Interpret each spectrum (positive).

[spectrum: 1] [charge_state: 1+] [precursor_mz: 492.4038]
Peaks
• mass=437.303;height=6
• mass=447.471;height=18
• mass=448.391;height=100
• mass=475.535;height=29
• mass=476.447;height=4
Formula candidates: C30H54NO4+ (score 0.10, explains 33%). Eluted at 43.2 min.

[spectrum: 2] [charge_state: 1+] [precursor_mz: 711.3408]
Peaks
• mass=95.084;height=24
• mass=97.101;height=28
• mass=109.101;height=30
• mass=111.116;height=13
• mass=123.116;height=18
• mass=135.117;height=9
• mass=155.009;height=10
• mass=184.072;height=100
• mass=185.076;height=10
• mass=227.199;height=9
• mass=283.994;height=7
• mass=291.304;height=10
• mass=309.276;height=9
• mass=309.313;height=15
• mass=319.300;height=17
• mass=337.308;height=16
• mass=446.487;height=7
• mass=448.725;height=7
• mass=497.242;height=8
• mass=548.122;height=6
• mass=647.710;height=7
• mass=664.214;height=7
Small ions: 135.117 C10H15+, 123.116 C9H15+, 111.116 C8H15+, 109.101 C8H13+, 97.101 C7H13+, 95.084 C7H11+. Eluted at 43.7 min.

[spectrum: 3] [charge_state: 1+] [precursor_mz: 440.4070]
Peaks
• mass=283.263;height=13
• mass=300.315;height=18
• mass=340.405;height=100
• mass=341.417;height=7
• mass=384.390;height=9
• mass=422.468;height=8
Best ion formula, uncertain: C27H54NO3+. Eluted at 43.5 min.

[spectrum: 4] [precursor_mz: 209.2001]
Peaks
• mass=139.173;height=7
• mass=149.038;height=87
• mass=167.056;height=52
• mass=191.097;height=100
The ion is C13H25N2+. This scan alone may not settle the call. Much of the strong signal is not assigned to this ion. Eluted at 43.1 min.

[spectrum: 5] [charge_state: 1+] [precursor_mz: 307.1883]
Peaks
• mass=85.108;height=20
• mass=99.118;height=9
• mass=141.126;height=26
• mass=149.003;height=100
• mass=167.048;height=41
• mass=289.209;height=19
The ion is C18H27O4+. This scan alone may not settle the call. Much of the strong signal is not assigned to this ion. Eluted at 44.2 min.

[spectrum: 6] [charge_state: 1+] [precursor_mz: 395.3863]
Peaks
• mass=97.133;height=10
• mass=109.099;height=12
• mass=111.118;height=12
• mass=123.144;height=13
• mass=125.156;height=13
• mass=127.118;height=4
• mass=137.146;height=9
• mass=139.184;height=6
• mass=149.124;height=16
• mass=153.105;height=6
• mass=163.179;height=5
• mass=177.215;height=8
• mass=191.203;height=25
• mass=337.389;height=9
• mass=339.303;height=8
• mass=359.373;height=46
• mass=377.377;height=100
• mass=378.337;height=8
Likely formula C26H50O2 ([M+H]+, ion C26H51O2+). Eluted at 44.2 min.

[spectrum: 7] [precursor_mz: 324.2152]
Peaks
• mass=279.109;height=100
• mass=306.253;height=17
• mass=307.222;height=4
Best ion formula, uncertain: C18H30NO4+. This scan alone may not settle the call. Much of the strong signal is not assigned to this ion. Eluted at 43.0 min.

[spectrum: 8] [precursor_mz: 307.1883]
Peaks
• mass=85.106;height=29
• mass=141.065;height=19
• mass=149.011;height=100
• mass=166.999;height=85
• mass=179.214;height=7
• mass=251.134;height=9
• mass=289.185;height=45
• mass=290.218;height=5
The ion is C18H27O4+. This scan alone may not settle the call. Much of the strong signal is not assigned to this ion. Eluted at 43.3 min.

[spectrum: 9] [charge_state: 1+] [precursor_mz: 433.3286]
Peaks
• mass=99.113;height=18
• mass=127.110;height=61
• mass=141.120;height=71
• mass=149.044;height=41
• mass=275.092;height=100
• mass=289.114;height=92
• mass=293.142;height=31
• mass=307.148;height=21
Best ion formula, uncertain: C27H45O4+. Much of the strong signal is not assigned to this ion. Eluted at 42.9 min.

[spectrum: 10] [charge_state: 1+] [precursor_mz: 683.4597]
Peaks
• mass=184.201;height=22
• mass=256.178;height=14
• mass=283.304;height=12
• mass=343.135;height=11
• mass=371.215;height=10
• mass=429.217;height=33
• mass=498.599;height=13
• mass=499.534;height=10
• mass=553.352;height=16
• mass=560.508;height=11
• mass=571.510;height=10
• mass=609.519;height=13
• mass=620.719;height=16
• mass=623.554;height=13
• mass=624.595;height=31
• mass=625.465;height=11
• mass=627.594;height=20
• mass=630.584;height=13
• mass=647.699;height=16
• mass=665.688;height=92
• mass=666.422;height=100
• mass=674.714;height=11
The ion is C40H63N2O7+. Another ion of the same compound would help confirm this. Eluted at 44.4 min.

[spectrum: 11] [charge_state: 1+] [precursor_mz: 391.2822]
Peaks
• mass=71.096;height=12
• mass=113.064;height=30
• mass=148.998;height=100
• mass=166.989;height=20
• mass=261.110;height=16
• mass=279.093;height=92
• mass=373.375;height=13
Best ion formula, uncertain: C24H39O4+. This scan alone may not settle the call. Much of the strong signal is not assigned to this ion. Eluted at 43.3 min.

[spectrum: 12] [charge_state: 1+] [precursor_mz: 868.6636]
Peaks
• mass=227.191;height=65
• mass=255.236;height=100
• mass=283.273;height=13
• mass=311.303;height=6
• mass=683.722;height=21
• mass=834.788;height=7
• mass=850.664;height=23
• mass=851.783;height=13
The ion is C46H94NO13+. This scan alone may not settle the call. Much of the strong signal is not assigned to this ion. Eluted at 44.7 min.

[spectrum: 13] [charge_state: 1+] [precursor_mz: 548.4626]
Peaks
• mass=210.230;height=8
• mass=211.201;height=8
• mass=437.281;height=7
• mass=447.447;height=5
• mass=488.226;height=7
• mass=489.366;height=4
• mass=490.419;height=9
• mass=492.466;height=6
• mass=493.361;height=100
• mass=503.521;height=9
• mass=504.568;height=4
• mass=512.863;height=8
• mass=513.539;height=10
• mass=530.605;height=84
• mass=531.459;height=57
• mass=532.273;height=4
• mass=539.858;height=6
Best ion formula, uncertain: C34H62NO4+. This scan alone may not settle the call. Much of the strong signal is not assigned to this ion. Eluted at 43.9 min.

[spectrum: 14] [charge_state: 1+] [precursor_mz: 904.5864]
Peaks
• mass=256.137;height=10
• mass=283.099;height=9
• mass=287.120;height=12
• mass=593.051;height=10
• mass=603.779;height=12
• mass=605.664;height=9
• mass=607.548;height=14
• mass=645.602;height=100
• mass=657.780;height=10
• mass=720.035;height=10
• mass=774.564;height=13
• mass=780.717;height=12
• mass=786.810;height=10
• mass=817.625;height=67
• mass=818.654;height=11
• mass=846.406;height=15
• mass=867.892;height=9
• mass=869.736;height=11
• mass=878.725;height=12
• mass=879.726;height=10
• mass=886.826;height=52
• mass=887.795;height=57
A weak lead: PI 38:4, C47H83O13P, [M+NH4]+. Eluted at 43.2 min.

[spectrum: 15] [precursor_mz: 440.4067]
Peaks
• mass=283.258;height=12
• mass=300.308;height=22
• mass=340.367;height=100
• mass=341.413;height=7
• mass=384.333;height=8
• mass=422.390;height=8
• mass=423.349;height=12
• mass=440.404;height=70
Formula candidates: C27H54NO3+ (score 0.21, explains 29%). Eluted at 44.6 min.

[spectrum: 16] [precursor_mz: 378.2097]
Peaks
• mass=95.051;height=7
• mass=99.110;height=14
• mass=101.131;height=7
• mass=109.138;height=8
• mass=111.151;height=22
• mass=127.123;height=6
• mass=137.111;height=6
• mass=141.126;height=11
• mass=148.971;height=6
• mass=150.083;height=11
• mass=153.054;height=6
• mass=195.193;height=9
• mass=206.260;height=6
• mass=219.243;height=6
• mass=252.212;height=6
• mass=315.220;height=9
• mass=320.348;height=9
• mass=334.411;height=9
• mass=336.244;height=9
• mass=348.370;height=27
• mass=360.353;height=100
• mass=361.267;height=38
Small ions: 153.054 C8H9O3+, 127.123 C7H15N2+. Eluted at 43.1 min.

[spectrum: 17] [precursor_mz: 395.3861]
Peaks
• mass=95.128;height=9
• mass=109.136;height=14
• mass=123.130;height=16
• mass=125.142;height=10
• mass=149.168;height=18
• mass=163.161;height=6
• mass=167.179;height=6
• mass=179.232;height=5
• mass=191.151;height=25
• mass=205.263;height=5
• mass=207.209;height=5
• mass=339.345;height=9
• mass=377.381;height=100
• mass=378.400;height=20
Best ion formula, uncertain: C26H51O2+. Eluted at 43.0 min.

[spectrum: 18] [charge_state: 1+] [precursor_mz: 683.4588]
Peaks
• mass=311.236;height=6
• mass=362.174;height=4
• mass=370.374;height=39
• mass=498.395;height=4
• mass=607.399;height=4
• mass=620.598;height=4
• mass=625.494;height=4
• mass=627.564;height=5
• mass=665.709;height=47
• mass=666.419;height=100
The ion is C40H63N2O7+. Another ion of the same compound would help confirm this. Eluted at 43.3 min.

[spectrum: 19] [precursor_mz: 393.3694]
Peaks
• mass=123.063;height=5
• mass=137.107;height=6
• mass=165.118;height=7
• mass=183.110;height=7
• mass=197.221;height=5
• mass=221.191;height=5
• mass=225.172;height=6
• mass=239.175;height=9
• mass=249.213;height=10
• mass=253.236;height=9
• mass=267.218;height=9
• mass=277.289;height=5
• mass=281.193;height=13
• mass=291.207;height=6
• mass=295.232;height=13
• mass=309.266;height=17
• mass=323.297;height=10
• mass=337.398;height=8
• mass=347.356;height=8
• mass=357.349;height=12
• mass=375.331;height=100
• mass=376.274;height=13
Best ion formula, uncertain: C26H49O2+. This scan alone may not settle the call. Much of the strong signal is not assigned to this ion. Eluted at 43.8 min.

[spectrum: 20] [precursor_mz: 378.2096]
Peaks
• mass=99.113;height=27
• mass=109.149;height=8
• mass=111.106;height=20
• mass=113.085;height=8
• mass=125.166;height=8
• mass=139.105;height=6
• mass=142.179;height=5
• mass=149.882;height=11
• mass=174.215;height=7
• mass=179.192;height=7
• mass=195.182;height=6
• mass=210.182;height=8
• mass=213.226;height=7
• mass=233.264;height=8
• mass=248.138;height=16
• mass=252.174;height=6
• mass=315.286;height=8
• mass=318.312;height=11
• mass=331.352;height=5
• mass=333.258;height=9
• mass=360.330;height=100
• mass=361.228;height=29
Best ion formula, uncertain: C17H32NO8+. This scan alone may not settle the call. Eluted at 44.1 min.

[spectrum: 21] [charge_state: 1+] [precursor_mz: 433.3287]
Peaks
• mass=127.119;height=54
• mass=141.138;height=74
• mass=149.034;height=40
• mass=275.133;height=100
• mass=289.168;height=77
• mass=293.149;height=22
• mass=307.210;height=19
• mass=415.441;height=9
Best ion formula, uncertain: C27H45O4+. This scan alone may not settle the call. Much of the strong signal is not assigned to this ion. Eluted at 44.0 min.

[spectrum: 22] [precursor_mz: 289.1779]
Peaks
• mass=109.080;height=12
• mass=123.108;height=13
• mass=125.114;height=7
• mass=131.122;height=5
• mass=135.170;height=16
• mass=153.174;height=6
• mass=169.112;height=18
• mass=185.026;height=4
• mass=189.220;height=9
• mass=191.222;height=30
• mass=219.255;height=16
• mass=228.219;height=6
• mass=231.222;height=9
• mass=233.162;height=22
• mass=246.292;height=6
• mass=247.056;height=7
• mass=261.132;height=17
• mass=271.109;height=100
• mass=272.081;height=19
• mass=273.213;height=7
Best ion formula, uncertain: C18H25O3+. This scan alone may not settle the call. Much of the strong signal is not assigned to this ion. Eluted at 43.8 min.

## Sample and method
Sample origin: Homo sapiens
Instrument: LTQ Orbitrap Velos
Preparation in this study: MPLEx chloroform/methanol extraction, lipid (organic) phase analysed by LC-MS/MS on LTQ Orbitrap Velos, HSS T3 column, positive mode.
Run details: material: primary human microvascular endothelial cells; treatment: icMERS-CoV infection; extract: MPLEx chloroform phase (lipids); method: lipidomics, positive mode, HSS T3 column, LTQ Orbitrap Velos; time: 12 h
Dataset: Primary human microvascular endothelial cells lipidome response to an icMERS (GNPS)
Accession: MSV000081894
